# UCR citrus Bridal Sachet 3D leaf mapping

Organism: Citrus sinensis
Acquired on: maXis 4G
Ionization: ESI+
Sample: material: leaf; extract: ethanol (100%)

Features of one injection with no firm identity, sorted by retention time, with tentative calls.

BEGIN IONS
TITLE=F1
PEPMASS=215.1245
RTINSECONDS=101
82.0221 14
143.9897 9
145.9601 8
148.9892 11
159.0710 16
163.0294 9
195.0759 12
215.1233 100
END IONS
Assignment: Ion formula C9H20NaO4+; adduct and structure open. This ion alone may not settle the call.

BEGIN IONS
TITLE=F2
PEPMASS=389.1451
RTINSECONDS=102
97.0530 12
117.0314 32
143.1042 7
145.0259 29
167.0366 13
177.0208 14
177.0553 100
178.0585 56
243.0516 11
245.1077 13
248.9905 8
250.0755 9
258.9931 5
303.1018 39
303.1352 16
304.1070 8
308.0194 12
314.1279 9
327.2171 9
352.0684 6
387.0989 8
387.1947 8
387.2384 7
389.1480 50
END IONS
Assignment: Candidate ion formulas, none certain: C18H21N4O6+ (78% of fragment height). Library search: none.

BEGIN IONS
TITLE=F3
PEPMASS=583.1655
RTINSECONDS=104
121.0260 21
122.0297 6
154.0142 6
163.0465 7
177.0543 11 C10H9O3+
181.0480 8 C9H9O4+
191.0268 6
194.0530 6
195.0289 24 C9H7O5+
196.0326 6
205.0396 6
215.0465 6
219.0300 10 C11H7O5+
223.0506 8
229.0518 6
236.0533 6
243.0447 17
262.0416 11
297.0620 9 C13H13O8+
298.0668 7
313.0701 29 C17H13O6+
315.0695 10 C13H15O9+
329.9696 7
331.0800 24 C17H15O7+
367.0887 10 C13H19O12+
415.1031 36
416.1021 9
433.1119 100 C21H21O10+
434.0382 7
434.1143 25
451.1195 32 C21H23O11+
452.1247 27
533.5188 6
545.1441 7 C23H29O15+
548.1516 6
565.1522 7 C26H29O14+
END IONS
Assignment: Best ion formula, uncertain: C26H31O15+. Estimated probability 0.83.

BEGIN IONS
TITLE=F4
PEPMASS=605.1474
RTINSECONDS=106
177.0508 8 C8H10NaO3+
199.0249 10 C8H7O6+
253.1026 8
261.0403 10 C13H9O6+
264.0604 10
266.9299 12
287.0350 7
308.3138 8
323.0689 8
331.0904 8 C19H16NaO4+
336.0585 7
349.9534 8
356.0598 10
361.8184 9
365.0675 12
412.3956 8
414.3711 9
415.9670 15
430.9899 8
437.0744 15
443.1184 7
457.1417 10 C22H26NaO9+
473.0923 17
474.1107 20
479.0964 9
485.1313 8 C21H25O13+
494.9712 9
496.9283 9
499.1036 8
506.1187 10
529.8553 7
536.1140 12
539.6189 9
587.1261 8
603.1219 12
605.1422 100 precursor
END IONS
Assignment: Best ion formula, uncertain: C26H30NaO15+. This scan alone may not settle the call. Estimated probability 0.77.

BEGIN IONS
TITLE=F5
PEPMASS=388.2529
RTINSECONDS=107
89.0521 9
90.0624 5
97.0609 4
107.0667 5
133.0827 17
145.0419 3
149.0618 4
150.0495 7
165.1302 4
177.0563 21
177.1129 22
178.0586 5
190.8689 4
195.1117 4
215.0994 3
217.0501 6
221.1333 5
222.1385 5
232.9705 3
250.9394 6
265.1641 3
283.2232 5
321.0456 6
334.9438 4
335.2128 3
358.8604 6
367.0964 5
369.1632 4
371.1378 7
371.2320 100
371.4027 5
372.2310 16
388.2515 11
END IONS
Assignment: Ion formula C16H38NO9+; adduct and structure open. This scan alone may not settle the call.

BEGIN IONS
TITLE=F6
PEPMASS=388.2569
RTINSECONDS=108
87.0423 3
89.0408 4
89.0587 5 C4H9O2+ from *CCOCCO
95.0816 5
107.0720 5
119.0829 5
123.1121 5
133.0847 20
145.0269 5 C9H5O2+
177.0147 5
177.0558 7
177.1104 5 C8H17O4+ from *CCOCCOCCOCCO
178.0543 5
178.1114 3
202.9896 4
205.0432 4
207.1380 14 C13H19O2+
208.1389 4
209.0162 5
230.0286 5
239.0136 4
265.1586 3
266.0478 6
274.0179 3
276.0474 4
284.1793 3
317.0473 5
327.2058 5
355.0940 5
369.3255 3
371.2293 100 C16H35O9+
372.2342 12
373.2561 4
373.7095 4
378.8174 3
388.2541 10 precursor
END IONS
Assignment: [M+NH4]+ of C16H34O9, probably Octaethylene glycol, OCCOCCOCCOCCOCCOCCOCCOCCO. Likely class: Organooxygen compounds. This scan alone may not settle the call. Estimated probability 0.83.
Structure candidates for C16H34O9 [M+NH4]+, most likely first: Octaethylene glycol, OCCOCCOCCOCCOCCOCCOCCOCCO: 0.83 | other: 0.17

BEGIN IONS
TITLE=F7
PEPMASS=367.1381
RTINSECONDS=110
111.1093 3
121.0514 3
126.9995 10 C3H4NaO4+
145.0491 2 C6H9O4+
147.0427 2 C9H7O2+
149.0611 4
151.1456 2
166.0872 2
177.0396 4 C6H9O6+
189.1492 2 C10H21O3+
202.9413 3
207.0656 2 C11H11O4+
208.9458 3
210.0863 3
227.0475 3
237.0275 2
240.1360 2
257.1244 3 C9H21O8+
263.1230 31 C13H20NaO4+
264.1325 6
265.1198 3
305.1373 16 C15H22NaO5+
315.1902 2
317.0598 6
321.1180 2
326.0560 2
326.1933 2
334.9966 2
339.0131 2
346.1014 2
349.1244 3 C16H22NaO7+
365.1437 2
365.1929 2
367.1375 100 precursor
END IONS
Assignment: Best ion formula, uncertain: C16H24NaO8+. This scan alone may not settle the call. Estimated probability 0.72.

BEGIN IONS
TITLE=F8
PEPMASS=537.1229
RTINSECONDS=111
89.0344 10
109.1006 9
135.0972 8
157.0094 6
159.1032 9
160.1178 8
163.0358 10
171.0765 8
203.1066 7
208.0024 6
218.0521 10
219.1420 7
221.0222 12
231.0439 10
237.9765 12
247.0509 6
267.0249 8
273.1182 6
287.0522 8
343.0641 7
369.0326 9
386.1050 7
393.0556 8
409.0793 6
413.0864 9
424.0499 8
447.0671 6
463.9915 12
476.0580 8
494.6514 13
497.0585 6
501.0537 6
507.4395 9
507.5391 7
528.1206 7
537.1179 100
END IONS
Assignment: Ion formula C22H26NaO14+; adduct and structure open. This ion alone may not settle the call.

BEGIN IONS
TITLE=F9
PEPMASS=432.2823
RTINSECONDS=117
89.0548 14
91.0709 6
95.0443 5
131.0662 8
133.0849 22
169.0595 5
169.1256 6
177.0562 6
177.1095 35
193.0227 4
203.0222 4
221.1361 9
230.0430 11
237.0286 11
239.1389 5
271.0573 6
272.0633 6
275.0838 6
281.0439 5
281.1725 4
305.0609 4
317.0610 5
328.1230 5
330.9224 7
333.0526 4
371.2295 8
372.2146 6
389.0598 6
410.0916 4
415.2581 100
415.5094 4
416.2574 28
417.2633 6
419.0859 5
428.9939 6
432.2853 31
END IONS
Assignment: Best ion formula, uncertain: C18H42NO10+. This scan alone may not settle the call.

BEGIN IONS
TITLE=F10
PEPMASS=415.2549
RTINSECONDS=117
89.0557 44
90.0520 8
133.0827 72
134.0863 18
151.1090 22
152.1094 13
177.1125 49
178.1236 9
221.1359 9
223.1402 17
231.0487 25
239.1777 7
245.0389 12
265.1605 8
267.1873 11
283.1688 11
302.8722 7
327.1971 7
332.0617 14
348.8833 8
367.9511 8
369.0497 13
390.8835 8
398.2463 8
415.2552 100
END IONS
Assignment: Best ion formula, uncertain: C18H39O10+. Some main peaks are unassigned, so the spectrum may be mixed.

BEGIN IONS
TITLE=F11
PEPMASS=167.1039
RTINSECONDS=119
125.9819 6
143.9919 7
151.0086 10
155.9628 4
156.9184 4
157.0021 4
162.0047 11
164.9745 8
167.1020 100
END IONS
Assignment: Best ion formula, uncertain: C6H11N6+. This scan alone may not settle the call.

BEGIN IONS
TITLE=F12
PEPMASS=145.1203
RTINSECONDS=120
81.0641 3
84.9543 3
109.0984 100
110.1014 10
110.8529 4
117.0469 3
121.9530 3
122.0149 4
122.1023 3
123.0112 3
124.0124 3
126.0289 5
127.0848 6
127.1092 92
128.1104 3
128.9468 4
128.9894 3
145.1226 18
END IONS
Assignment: Losses from the precursor: H2O to 127.1092, 2 H2O to 109.0984. No formula scored well. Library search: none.

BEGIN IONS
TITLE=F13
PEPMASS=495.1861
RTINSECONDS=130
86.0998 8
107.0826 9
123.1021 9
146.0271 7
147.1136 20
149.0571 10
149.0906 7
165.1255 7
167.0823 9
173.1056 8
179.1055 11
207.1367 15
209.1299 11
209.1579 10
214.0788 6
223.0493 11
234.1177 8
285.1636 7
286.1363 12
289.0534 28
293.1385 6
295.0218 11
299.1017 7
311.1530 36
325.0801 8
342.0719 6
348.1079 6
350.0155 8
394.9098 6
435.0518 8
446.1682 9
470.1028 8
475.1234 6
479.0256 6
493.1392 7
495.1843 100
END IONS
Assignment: Best ion formula, uncertain: C24H31O11+. This scan alone may not settle the call.

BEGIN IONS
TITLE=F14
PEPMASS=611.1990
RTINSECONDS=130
85.0219 4
144.9393 4
147.0648 14 C6H11O4+
152.0093 4
153.0159 12
163.0556 4
164.0742 6
171.0082 5
171.0342 6
177.0498 9
178.0421 5
189.1685 5
195.0328 7
196.0329 5
212.1393 5
215.0762 6 C6H15O8+
216.0755 5
237.0489 5
263.0245 5 C5H11O12+
267.0693 4 C9H15O9+
281.0732 8
284.0002 4
303.0894 100 C9H19O11+
304.0899 17
305.0930 5
313.0689 7 C17H13O6+
325.9983 5
332.9664 6
347.1000 5
395.0683 5
405.0858 6 C12H21O15+
413.1000 5
465.1454 18
485.9581 5
503.9683 5
572.2264 5
END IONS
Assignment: Tentatively Neohesperidin, COc1ccc(C2CC(=O)c3c(O)cc(OC4OC(CO)C(O)C(O)C4OC4OC(C)C(O)C(O)C4O)cc3O2)cc1O or a related isomer (C28H34O15, [M+H]+). Likely class: Flavonoids. Estimated probability 0.56.
Structure candidates for C28H34O15 [M+H]+, most likely first: Hesperidin, COc1ccc(C2CC(=O)c3c(O)cc(OC4OC(COC5OC(C)C(O)C(O)C5O)C(O)C(O)C4O)cc3O2)cc1O: 0.10 | COc1cc(O)cc(C2CC(=O)c3c(O)cc(OC4OC(CO)C(O)C(O)C4OC4OC(C)C(O)C(O)C4O)cc3O2)c1: 0.04 | Neohesperidin, COc1ccc(C2CC(=O)c3c(O)cc(OC4OC(CO)C(O)C(O)C4OC4OC(C)C(O)C(O)C4O)cc3O2)cc1O: 0.04 | other: 0.82

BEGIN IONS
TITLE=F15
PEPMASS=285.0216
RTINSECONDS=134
92.0443 5
108.0423 13
109.0451 3
130.0140 5
156.0101 100 C6H6NO2S+ from *S(=O)(=O)c1ccc(N)cc1
157.0158 7
199.1673 2
245.0448 4
285.0204 47 precursor
END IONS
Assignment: [M+H]+ of C10H9ClN4O2S, probably Sulfachloropyridazine, Nc1ccc(S(=O)(=O)Nc2ccc(Cl)nn2)cc1. Likely class: Benzene and substituted derivatives. Estimated probability 0.88.
Structure candidates for C10H9ClN4O2S [M+H]+, most likely first: Sulfachloropyridazine, Nc1ccc(S(=O)(=O)Nc2ccc(Cl)nn2)cc1: 0.88 | Sulfaclozine, Nc1ccc(S(=O)(=O)Nc2cncc(Cl)n2)cc1: 0.04 | other: 0.08
